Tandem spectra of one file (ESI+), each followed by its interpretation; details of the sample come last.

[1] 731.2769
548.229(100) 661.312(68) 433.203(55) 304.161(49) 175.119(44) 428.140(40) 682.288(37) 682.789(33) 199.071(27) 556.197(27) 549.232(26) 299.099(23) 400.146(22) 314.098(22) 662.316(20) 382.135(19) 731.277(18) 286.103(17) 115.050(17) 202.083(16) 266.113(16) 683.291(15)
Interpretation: No annotation. Observed at 185 s.

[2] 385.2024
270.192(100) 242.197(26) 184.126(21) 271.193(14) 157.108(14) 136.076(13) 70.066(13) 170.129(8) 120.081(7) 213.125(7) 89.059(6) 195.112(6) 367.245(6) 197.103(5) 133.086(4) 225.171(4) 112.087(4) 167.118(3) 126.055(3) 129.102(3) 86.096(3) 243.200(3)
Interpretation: By mass alone: 89.059 C4H9O2+, 70.066 C4H8N+. Observed at 185 s.

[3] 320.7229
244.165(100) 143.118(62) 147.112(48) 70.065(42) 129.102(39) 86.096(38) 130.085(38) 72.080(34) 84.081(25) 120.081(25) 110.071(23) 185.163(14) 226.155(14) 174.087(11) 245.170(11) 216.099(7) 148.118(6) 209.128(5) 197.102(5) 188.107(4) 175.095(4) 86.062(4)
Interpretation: By mass alone: 86.096 C5H12N+, 84.081 C5H10N+, 72.080 C4H10N+, 70.065 C4H8N+. Commonly read as 86.096 (leucine or isoleucine immonium), 84.081 (lysine or pipecolate immonium), 70.065 (proline immonium), though other structures fit. Observed at 185 s.

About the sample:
Organism: Homo sapiens
Instrument: maXis
Study design: Saliva from ten healthy volunteers was collected at nine time points over a day, with some time points taken before and after tooth brushing. The study profiles saliva metabolite variation over time and with brushing.
Preparation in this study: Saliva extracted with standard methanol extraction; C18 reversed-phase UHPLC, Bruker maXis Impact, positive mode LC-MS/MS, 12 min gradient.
Time: time point 9
Treatment: after tooth brushing
Extract: methanol
Method: Vials
Material: saliva
Study: SEED - Saliva Metabolomics
Keywords: SEED, Saliva
Repository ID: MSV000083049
